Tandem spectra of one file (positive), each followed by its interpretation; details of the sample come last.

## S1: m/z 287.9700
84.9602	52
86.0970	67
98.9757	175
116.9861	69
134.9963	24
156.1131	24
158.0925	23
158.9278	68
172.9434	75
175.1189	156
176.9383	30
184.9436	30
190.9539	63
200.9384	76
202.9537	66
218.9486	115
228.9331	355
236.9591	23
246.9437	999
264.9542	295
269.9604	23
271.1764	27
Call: Reads as inorganic or metal-containing ion. Confidence 0.80. Eluted at 1.0 min.

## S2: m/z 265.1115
81.0453	45	C4H5N2+
84.9603	24
98.9758	84
116.9863	55
122.0715	999	C6H8N3+
134.9968	20
144.0478	247	C6H10NOS+
144.9918	36
163.0027	48
172.9432	21
177.0058	30
181.9794	53
199.9901	31
228.9333	53
246.9437	163
Call: The ion is C12H17N4OS+. Likely class: Diazines. A better scan would help confirm this. Confidence 0.98. Eluted at 1.0 min.

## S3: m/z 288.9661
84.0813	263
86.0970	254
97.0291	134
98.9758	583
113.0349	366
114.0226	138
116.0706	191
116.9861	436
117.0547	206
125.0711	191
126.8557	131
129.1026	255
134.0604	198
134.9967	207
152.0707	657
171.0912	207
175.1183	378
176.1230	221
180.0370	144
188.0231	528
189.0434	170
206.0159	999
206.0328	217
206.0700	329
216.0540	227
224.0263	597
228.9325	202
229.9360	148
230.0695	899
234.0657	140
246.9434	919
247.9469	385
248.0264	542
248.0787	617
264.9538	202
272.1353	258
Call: Small ions: 86.0970 C5H12N+, 84.0813 C5H10N+. Often a marker: 86.0970 (leucine or isoleucine immonium), 84.0813 (lysine or pipecolate immonium); isomers are possible. Formula: undetermined. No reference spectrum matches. Eluted at 1.0 min.

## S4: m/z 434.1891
84.0812	31	C5H10N+
86.0971	36	C5H12N+
112.0396	36	C5H6NO2+
112.1124	23	C7H14N+
127.0866	95	C6H11N2O+
129.1388	16	C7H17N2+
151.0861	17	C8H11N2O+
159.0585	16	C6H11N2OS+
169.0974	201	C8H13N2O2+
174.8506	15
183.1131	21	C9H15N2O2+
201.0695	130
235.0585	26
240.1720	26	C12H22N3O2+
252.0846	26
257.1975	37	C12H25N4O2+
266.0977	21	C14H18O3S+•
272.1416	38
304.1103	15
305.7504	14
306.1329	61
306.1630	17
306.2110	28	C15H32NO3S+
306.2411	29
323.1553	91	C15H23N4O2S+
332.0325	29
350.2158	18
374.1671	25
375.1527	24	C15H27N4O3S2+ loss of C2H5NO
392.1767	21
416.1737	73
434.1886	999	C17H32N5O4S2+ precursor
Call: Ion C17H32N5O4S2+, likely [M+H]+ of C17H31N5O4S2; structure open. Confidence 0.83. Eluted at 1.0 min.

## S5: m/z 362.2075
100.0761	120	C5H10NO+
103.0547	21
114.0551	25
116.0709	705	C5H10NO2+
120.0810	977	C8H10N+
131.0491	87	C9H7O+
201.1386	124	C13H17N2+
202.1228	81	C13H16NO+
204.1022	23
219.1494	21
229.1333	25
230.1176	318	C14H16NO2+
247.1440	999	C14H19N2O2+
263.1389	476	C14H19N2O3+ loss of C5H9NO
345.1811	71	C19H25N2O4+ loss of NH3
362.2075	100	C19H28N3O4+ precursor
Call: [M+H]+ of C19H27N3O4; a weak lead is Val-Phe-Pro, CC(C)C(N)C(=O)NC(Cc1ccccc1)C(=O)N1CCCC1C(=O)O or something close to it. Likely class: Carboxylic acids and derivatives. Confidence 0.52. Eluted at 4.2 min.

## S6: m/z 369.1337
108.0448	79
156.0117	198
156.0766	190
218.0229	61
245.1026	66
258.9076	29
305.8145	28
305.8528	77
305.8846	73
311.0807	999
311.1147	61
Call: Small ions: 156.0766 C6H10N3O2+, 108.0448 C6H6NO+. Formula candidates: C14H21N6O4S+ (70% of fragment height). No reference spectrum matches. Eluted at 6.1 min.

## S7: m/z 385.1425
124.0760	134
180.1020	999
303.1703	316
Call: Formula candidates: C17H25N2O6S+ (100% of fragment height). The first would be C17H24N2O6S as [M+H]+. Under C17H25N2O6S+: peaks explained: 303.1703 C17H23N2O3+, 180.1020 C10H14NO2+, 124.0760 C7H10NO+. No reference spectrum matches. Eluted at 6.2 min.

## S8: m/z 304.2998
91.0547	435	C7H7+
212.2373	269	C14H30N+ loss of C7H8
304.2997	999	C21H38N+ precursor
Call: Benzododecinium, CCCCCCCCCCCC[N+](C)(C)Cc1ccccc1 or a close isomer (C21H38N, [M]+). Confidence 0.97. Eluted at 7.2 min.
Candidates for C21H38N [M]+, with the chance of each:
Benzododecinium, CCCCCCCCCCCC[N+](C)(C)Cc1ccccc1 0.97
something else 0.03

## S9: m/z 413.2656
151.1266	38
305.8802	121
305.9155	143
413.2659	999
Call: The ion is C24H38NaO4+. This ion alone may not settle the call. Eluted at 7.5 min.

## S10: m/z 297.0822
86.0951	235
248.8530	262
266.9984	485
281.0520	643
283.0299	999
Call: Reads as siloxane background ion. A better scan would help confirm this. Confidence 0.93. Eluted at 8.0 min.

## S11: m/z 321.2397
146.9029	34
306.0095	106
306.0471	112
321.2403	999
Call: The ion is C18H34NaO3+. This ion alone may not settle the call. Eluted at 8.2 min.

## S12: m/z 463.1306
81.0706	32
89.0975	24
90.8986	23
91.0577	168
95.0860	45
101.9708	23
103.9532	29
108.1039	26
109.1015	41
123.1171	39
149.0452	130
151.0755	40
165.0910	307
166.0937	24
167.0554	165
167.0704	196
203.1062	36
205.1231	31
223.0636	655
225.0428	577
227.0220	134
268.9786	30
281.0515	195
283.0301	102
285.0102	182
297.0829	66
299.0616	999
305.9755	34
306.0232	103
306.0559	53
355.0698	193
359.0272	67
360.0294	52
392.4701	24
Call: Small ions: 149.0452 C5H9O5+. Formula: undetermined. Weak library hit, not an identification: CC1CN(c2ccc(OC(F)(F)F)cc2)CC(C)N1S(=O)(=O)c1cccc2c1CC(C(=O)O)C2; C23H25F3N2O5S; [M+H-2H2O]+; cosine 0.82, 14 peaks. Eluted at 8.2 min.

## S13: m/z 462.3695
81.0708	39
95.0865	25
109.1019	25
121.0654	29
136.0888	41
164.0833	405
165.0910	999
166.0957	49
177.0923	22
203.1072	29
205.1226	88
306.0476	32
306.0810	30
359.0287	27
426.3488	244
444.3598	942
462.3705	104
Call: Losses from the precursor: H2O to 444.3598, 2 H2O to 426.3488. Formula candidates: C27H48N3O3+ (74% of fragment height); C25H53NO4P+ (69% of fragment height). The first would be C27H47N3O3 as [M+H]+. Under C27H48N3O3+: fragments: 444.3598 C27H46N3O2+, 426.3488 C27H44N3O+, 205.1226 C13H17O2+, 165.0910 C10H13O2+. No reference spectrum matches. Eluted at 8.5 min.

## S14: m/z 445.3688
81.0704	77	C6H9+
83.0862	92	C6H11+
93.0702	22
95.0861	59	C7H11+
97.1018	75	C7H13+
109.1017	64	C8H13+
111.1170	43	C8H15+
123.1173	42	C9H15+
137.0963	31
149.0961	93	C10H13O+
151.0755	67	C9H11O2+
163.1120	75	C11H15O+
165.0912	999	C10H13O2+
175.1120	25
177.0911	98	C11H13O2+
179.1069	27
189.0911	27
189.1273	36
191.1069	72	C12H15O2+
203.1065	95	C13H15O2+
205.1229	175	C13H17O2+
217.1235	21
219.1384	51	C14H19O2+
231.1384	37
233.1530	23
303.2334	22
306.0414	22
306.0835	52
306.1183	46
345.2793	23
371.2944	21
389.2747	20
427.3590	144	C29H47O2+ loss of H2O
Call: Ion C29H49O3+, likely [M+H]+ of C29H48O3; structure open. Likely class: Prenol lipids. Confidence 0.72. Eluted at 8.7 min.
Candidates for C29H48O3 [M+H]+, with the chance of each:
Cc1c(C)c2c(c(C)c1O)CC(=O)C(C)(CCCC(C)CCCC(C)CCCC(C)C)O2 0.09
Cc1c(C)c2c(c(C)c1O)CCC(C)(CCCC(C)CCCC(C)CCCC1(C)CO1)O2 (in silico) 0.07
Cc1c(C)c2c(c(C)c1O)CCC(C)(CCCC(C)CCCC(C)CCC1OC1(C)C)O2 (in silico) 0.03
something else 0.81

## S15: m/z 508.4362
83.0859	46	C6H11+
95.0861	43	C7H11+
97.1015	49	C7H13+
161.1484	43
165.0911	999	C10H13O2+
205.1227	115	C13H17O2+
306.0828	103
306.1182	92
317.0663	36
330.7097	40
338.7996	33
345.2802	42
427.3576	739	C29H47O2+ loss of C2H11NO2
473.5037	40
Call: Best ion formula, uncertain: C31H58NO4+. Confidence 0.62. Eluted at 8.7 min.

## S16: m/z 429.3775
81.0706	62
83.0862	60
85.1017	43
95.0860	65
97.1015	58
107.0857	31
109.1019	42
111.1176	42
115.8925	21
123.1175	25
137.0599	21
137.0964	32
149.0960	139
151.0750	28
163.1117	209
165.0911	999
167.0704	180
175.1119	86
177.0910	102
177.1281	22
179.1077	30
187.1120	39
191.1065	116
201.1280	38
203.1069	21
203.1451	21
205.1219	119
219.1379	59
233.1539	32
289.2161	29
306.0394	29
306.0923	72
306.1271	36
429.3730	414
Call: Small ions: 97.1015 C7H13+, 95.0860 C7H11+, 83.0862 C6H11+, 81.0706 C6H9+. Formula: undetermined. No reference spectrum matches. Eluted at 8.8 min.

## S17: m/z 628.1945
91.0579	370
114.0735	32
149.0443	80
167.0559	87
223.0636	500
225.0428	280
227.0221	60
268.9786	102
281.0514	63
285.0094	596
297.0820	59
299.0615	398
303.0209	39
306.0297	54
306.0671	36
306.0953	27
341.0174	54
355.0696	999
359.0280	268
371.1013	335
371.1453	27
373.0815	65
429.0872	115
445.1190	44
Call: Reads as siloxane background ion. Confidence 0.95. Eluted at 8.9 min.

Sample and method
Organism: Mus musculus
Instrument: Q Exactive
Preparation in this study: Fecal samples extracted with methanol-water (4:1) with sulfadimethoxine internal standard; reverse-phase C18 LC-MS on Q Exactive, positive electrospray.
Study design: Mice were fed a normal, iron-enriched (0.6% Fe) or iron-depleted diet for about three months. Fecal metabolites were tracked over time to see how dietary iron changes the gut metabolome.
Time: day 54
Extract: methanol-water (4:1)
Health: healthy
Method: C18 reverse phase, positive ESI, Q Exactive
Material: feces
Treatment: iron-deficient diet
Dataset: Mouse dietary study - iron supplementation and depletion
